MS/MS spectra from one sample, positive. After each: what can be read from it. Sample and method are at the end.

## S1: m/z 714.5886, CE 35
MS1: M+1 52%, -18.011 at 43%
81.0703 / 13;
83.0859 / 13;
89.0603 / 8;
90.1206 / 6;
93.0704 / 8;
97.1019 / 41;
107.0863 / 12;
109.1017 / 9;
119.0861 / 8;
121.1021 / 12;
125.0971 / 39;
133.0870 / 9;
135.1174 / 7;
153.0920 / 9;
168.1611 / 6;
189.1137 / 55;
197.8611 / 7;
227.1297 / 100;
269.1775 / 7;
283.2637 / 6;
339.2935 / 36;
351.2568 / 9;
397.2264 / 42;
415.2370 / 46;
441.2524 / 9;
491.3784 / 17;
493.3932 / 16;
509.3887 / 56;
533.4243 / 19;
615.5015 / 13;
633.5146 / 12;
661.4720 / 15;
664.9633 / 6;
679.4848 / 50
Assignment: Fragments with one fitting formula: 119.0861 C9H11+, 109.1017 C8H13+, 93.0704 C7H9+, 89.0603 C4H9O2+, 83.0859 C6H11+, 81.0703 C6H9+. Formula: undetermined. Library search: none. Retention 205 s.

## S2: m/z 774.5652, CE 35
86.0965 / 6 (C5H12N+);
89.0597 / 14;
95.0854 / 5 (C7H11+);
124.9998 / 5 (C2H6O4P+);
133.0860 / 12;
166.1306 / 5;
184.0735 / 100 (C5H15NO4P+);
188.0036 / 4;
227.1282 / 7 (C12H19O4+);
232.9284 / 5;
262.9581 / 4;
298.9885 / 5;
395.2457 / 6;
530.2825 / 5;
756.5551 / 19 (C42H79NO8P+ loss of H2O);
766.8320 / 6;
774.5718 / 13 (precursor)
Assignment: Likely the lipid PC 34:2;O (C42H80NO9P, [M+H]+). Retention 206 s.

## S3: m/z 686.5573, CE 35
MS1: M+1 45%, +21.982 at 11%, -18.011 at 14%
81.0699 / 19 (C6H9+);
83.0855 / 11 (C6H11+);
89.0597 / 4;
91.0543 / 4 (C7H7+);
93.0698 / 12 (C7H9+);
95.0855 / 18 (C7H11+);
97.1012 / 9 (C7H13+);
107.0855 / 8 (C8H11+);
109.1012 / 30 (C8H13+);
121.1012 / 10;
123.1169 / 4 (C9H15+);
125.0962 / 6 (C8H13O+);
135.1169 / 10;
149.1325 / 9 (C11H17+);
173.1173 / 8 (C9H17O3+);
189.1127 / 4 (C9H17O4+);
227.1282 / 22 (C12H19O4+);
229.1437 / 26 (C12H21O4+);
247.2424 / 4 (C18H31+);
265.2531 / 5 (C18H33O+);
269.1752 / 14 (C15H25O4+);
277.2165 / 14 (C18H29O2+);
295.2268 / 4 (C18H31O3+);
339.2902 / 85 (C21H39O3+);
351.2539 / 14 (C21H35O4+);
369.2645 / 8 (C21H37O5+);
437.3640 / 5 (C27H49O4+);
493.3899 / 100;
533.4210 / 87;
615.4990 / 31 (C39H67O5+ loss of H9NO3);
633.5094 / 27 (C39H69O6+ loss of 2 H2O + NH3);
651.4844 / 6
Assignment: Best ion formula, uncertain: C39H76NO8+. Retention 206 s.

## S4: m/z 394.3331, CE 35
70.0651 / 39 (C4H8N+);
71.0855 / 38 (C5H11+);
85.1011 / 20 (C6H13+);
87.0441 / 7 (C4H7O2+);
89.0597 / 71;
103.0390 / 8 (C4H7O3+);
130.0863 / 47 (C6H12NO2+);
133.0860 / 41;
151.0968 / 6;
163.0968 / 7;
177.1122 / 10;
191.0913 / 9;
195.1229 / 100;
227.2002 / 8 (C14H27O2+ loss of C10H17NO);
377.3274 / 49 (C24H43NO2+•)
Assignment: Best ion formula, uncertain: C24H44NO3+. This scan alone may not settle the call. The spectrum may be mixed. Retention 207 s.

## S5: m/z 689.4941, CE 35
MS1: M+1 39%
80.9732 / 9;
87.0441 / 11 (C4H7O2+);
89.0597 / 74;
97.1011 / 17 (C7H13+);
133.0860 / 35;
135.1635 / 11;
184.0735 / 13 (C9H12O4+•);
275.8753 / 12;
333.8013 / 11;
353.2313 / 100 (C20H33O5+);
357.2354 / 12;
409.2578 / 53 (C23H37O6+);
435.2375 / 17;
489.3558 / 13;
499.7271 / 11;
519.3667 / 22;
533.3832 / 26;
591.4221 / 16 (C33H60NaO7+ loss of C6H10O)
Assignment: Likely formula C39H70O8 ([M+Na]+, ion C39H70NaO8+). This scan alone may not settle the call. Retention 207 s.

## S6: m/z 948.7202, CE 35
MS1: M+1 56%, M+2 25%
97.1011 / 8 (C7H13+);
103.0306 / 4;
103.0976 / 4;
111.1170 / 8 (C8H15+);
114.9796 / 4;
117.0910 / 21 (C6H13O2+);
122.9019 / 5;
131.0700 / 8 (C6H11O3+);
133.0860 / 100;
134.0893 / 15;
175.0961 / 7 (C8H15O4+);
177.1123 / 49 (C8H17O4+);
178.1155 / 8;
221.1390 / 18 (C10H21O5+);
230.2367 / 7;
265.1653 / 8 (C12H25O6+);
269.8368 / 6;
283.1753 / 6 (C12H27O7+);
297.3159 / 7 (C20H41O+);
331.0227 / 6;
341.3416 / 13 (C22H45O2+);
342.3458 / 14;
366.9043 / 7;
385.3693 / 8;
408.4732 / 7;
542.2040 / 9;
777.8829 / 8;
932.6964 / 47
Assignment: [M+NH4]+ of C48H98O16; a weak lead is CCCCCCCCCCCCCCCCCCOCCOCCOCCOCCOCCOCCOCCOCCOCCOCCOCCOCCOCCOCCOCCO or something close to it. Retention 208 s.
Structure candidates for C48H98O16 [M+NH4]+, most likely first: CCCCCCCCCCCCCCCCCCOCCOCCOCCOCCOCCOCCOCCOCCOCCOCCOCCOCCOCCOCCOCCO, p=0.41; not listed, p=0.59

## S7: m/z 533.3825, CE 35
71.0475 / 1;
71.0855 / 2 (C5H11+);
73.0283 / 3 (C3H5O2+);
73.0304 / 1;
73.0647 / 1 (C4H9O+);
73.9280 / 1;
80.0544 / 2;
81.0700 / 2 (C6H9+);
87.0441 / 2 (C4H7O2+);
89.0596 / 10;
102.9485 / 1;
104.8826 / 1;
107.0858 / 1 (C8H11+);
109.1010 / 1 (C8H13+);
111.0908 / 1;
120.8902 / 1;
133.0860 / 7;
142.0730 / 1;
177.1122 / 3;
190.7881 / 1;
195.0995 / 2 (C9H16NaO3+);
199.1477 / 1 (C15H19+);
226.0325 / 1;
251.1252 / 2 (C12H20NaO4+);
279.6967 / 1;
283.1757 / 1;
286.9227 / 1;
290.0537 / 1;
321.2170 / 1;
479.1495 / 1;
533.3823 / 100 (precursor)
Assignment: Best ion formula, uncertain: C30H54NaO6+. The spectrum may be mixed. Retention 208 s.

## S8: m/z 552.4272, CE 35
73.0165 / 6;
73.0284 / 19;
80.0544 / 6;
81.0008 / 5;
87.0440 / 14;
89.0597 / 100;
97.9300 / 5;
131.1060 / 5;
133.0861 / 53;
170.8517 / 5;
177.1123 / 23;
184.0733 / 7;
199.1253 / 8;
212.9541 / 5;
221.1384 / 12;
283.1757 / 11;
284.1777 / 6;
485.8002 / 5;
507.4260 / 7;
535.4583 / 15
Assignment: Fragments with one fitting formula: 89.0597 C4H9O2+, 87.0440 C4H7O2+, 73.0284 C3H5O2+. Commonly read as 89.0597 (polyethylene glycol unit), though other structures fit. Formula: undetermined. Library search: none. Retention 209 s.

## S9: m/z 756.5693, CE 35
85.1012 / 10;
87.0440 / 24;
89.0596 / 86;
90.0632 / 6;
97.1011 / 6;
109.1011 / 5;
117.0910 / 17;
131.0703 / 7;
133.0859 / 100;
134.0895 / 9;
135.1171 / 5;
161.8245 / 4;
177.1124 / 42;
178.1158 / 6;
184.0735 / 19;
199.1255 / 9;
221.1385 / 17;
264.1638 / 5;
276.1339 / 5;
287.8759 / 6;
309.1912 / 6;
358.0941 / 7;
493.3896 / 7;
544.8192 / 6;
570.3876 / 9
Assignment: Fragments with one fitting formula: 131.0703 C6H11O3+, 117.0910 C6H13O2+, 109.1011 C8H13+, 97.1011 C7H13+, 89.0596 C4H9O2+, 87.0440 C4H7O2+, 85.1012 C6H13+. Commonly read as 89.0596 (polyethylene glycol unit), though other structures fit. Formula: undetermined. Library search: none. Retention 209 s.

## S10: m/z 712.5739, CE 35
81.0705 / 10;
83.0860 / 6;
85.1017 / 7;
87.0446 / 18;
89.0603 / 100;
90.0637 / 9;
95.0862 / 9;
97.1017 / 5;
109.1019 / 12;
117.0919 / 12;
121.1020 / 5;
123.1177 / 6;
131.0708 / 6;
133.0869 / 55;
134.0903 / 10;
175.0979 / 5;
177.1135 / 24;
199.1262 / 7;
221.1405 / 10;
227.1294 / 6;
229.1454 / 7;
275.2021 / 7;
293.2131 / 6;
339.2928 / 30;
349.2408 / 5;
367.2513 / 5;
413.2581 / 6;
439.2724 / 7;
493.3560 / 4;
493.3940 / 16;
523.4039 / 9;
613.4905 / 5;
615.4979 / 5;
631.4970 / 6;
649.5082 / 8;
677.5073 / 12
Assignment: Fragments with one fitting formula: 131.0708 C6H11O3+, 97.1017 C7H13+, 95.0862 C7H11+, 89.0603 C4H9O2+, 87.0446 C4H7O2+, 85.1017 C6H13+, 83.0860 C6H11+, 81.0705 C6H9+. Commonly read as 89.0603 (polyethylene glycol unit), though other structures fit. Formula: undetermined. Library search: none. The spectrum may be mixed. Retention 209 s.

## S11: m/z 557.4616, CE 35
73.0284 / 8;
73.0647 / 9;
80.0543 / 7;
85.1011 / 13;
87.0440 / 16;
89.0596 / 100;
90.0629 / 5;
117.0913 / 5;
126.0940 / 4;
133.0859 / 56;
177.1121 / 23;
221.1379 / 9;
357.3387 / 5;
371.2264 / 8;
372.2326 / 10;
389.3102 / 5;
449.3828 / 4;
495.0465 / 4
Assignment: Fragments with one fitting formula: 89.0596 C4H9O2+, 87.0440 C4H7O2+, 85.1011 C6H13+, 73.0647 C4H9O+, 73.0284 C3H5O2+. Commonly read as 89.0596 (polyethylene glycol unit), though other structures fit. Formula: undetermined. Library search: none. The spectrum may be mixed. Retention 209 s.

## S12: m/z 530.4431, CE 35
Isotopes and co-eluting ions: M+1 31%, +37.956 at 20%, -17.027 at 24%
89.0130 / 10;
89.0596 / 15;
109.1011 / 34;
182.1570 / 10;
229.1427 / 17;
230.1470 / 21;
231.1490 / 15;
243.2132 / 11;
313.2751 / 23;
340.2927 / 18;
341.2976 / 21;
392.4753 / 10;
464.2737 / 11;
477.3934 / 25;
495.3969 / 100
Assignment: Best ion formula, uncertain: C30H60NO6+. Much of the strong signal is not assigned to this ion. Retention 210 s.

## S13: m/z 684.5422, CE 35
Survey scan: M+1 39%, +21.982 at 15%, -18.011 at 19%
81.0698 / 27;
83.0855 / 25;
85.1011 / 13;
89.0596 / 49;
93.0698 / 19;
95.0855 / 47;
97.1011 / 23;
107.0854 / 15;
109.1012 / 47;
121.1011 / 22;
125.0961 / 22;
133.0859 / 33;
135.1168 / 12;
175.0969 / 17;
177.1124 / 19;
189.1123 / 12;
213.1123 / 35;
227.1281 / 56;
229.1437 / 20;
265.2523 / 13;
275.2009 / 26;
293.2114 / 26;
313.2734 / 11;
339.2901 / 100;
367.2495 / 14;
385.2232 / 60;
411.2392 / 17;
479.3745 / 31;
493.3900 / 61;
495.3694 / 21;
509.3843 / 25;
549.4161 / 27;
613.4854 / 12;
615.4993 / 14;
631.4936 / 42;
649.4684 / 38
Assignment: Tentative formulas, best first: C39H74NO8+ (score 0.87, explains 91%). Top candidate: [M+H]+ of C39H73NO8. If C39H74NO8+: main product ions: 631.4936 C39H67O6+, 509.3843 C30H53O6+, 495.3694 C29H51O6+, 493.3900 C30H53O5+, 479.3745 C29H51O5+, 385.2232 C20H33O7+, 339.2901 C21H39O3+, 313.2734 C19H37O3+, 293.2114 C18H29O3+, 275.2009 C18H27O2+, 265.2523 C18H33O+, 229.1437 C12H21O4+, 227.1281 C12H19O4+, 213.1123 C11H17O4+, 189.1123 C9H17O4+, 175.0969 C8H15O4+, 125.0961 C8H13O+, 109.1012 C8H13+, 107.0854 C8H11+, 97.1011 C7H13+, 95.0855 C7H11+, 93.0698 C7H9+, 85.1011 C6H13+, 83.0855 C6H11+, 81.0698 C6H9+. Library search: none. Retention 210 s.

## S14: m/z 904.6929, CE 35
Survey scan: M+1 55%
97.1012 / 10 (C7H13+);
99.9882 / 6;
117.0910 / 21 (C6H13O2+);
118.0941 / 7;
133.0859 / 100;
134.0889 / 13;
155.9884 / 8;
177.1122 / 39 (C8H17O4+);
265.1647 / 12 (C12H25O6+);
333.0459 / 9;
341.3421 / 17 (C22H45O2+);
342.3462 / 12;
888.6678 / 51
Assignment: [M+NH4]+ of C46H94O15; a weak lead is CCCCCCCCCCCCCCCCCCOCCOCCOCCOCCOCCOCCOCCOCCOCCOCCOCCOCCOCCOCCO or something close to it. Retention 210 s.
Structure candidates for C46H94O15 [M+NH4]+, most likely first: CCCCCCCCCCCCCCCCCCOCCOCCOCCOCCOCCOCCOCCOCCOCCOCCOCCOCCOCCOCCO, p=0.60; not listed, p=0.40

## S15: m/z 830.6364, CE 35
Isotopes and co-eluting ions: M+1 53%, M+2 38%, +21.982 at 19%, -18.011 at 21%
93.0699 / 8 (C7H9+);
95.0856 / 10 (C7H11+);
97.1012 / 23 (C7H13+);
107.0856 / 13 (C8H11+);
109.1013 / 16 (C8H13+);
125.0962 / 36 (C8H13O+);
149.1325 / 6 (C11H17+);
151.1120 / 6 (C10H15O+);
153.0911 / 6 (C9H13O2+);
171.1017 / 18 (C9H15O3+);
189.1124 / 40 (C9H17O4+);
227.1281 / 100 (C12H19O4+);
245.1387 / 6 (C12H21O5+);
277.2164 / 29 (C18H29O2+);
295.2272 / 9 (C18H31O3+);
313.2739 / 12 (C19H37O3+);
381.2282 / 34 (C21H33O6+);
397.2230 / 15 (C21H33O7+);
399.2386 / 57 (C21H35O7+);
405.2644 / 13 (C24H37O5+);
421.2594 / 27 (C24H37O6+);
439.2696 / 57 (C24H39O7+);
467.3735 / 38 (C28H51O5+);
483.3687 / 93 (C28H51O6+);
503.3365 / 6;
507.4048 / 40 (C31H55O5+);
521.3474 / 39;
539.3576 / 15;
589.4827 / 23;
607.4927 / 11 (C37H67O6+);
637.4673 / 45;
653.4611 / 14;
661.5034 / 14;
677.4979 / 32;
759.5764 / 11 (C46H79O8+ loss of H9NO3);
777.5865 / 18 (C46H81O9+ loss of 2 H2O + NH3)
Assignment: Best ion formula, uncertain: C46H88NO11+. Retention 212 s.

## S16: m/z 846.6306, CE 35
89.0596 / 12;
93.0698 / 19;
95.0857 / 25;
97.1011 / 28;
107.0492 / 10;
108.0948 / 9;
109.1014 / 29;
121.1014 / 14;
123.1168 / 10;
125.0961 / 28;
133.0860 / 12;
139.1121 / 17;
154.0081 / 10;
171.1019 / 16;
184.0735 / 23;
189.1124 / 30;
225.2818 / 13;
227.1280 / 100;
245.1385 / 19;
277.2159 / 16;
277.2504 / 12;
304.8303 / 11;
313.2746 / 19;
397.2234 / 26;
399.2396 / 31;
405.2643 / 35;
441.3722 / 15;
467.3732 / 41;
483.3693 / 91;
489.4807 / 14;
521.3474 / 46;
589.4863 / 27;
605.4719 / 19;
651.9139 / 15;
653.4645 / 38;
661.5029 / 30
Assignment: Fragments with one fitting formula: 171.1019 C9H15O3+, 139.1121 C9H15O+, 125.0961 C8H13O+, 123.1168 C9H15+, 109.1014 C8H13+, 107.0492 C7H7O+, 97.1011 C7H13+, 95.0857 C7H11+, 93.0698 C7H9+, 89.0596 C4H9O2+. Formula: undetermined. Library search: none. Retention 212 s.

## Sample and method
Sample origin: Homo sapiens
Instrument: Obitrap ID-X Tribrid
Time: 2-10 days (fresh, pre-placement)
Clinical group: deceased body donor
Decomposition stage: Fresh
Method: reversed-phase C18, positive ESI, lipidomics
Material: tibial bone
Title: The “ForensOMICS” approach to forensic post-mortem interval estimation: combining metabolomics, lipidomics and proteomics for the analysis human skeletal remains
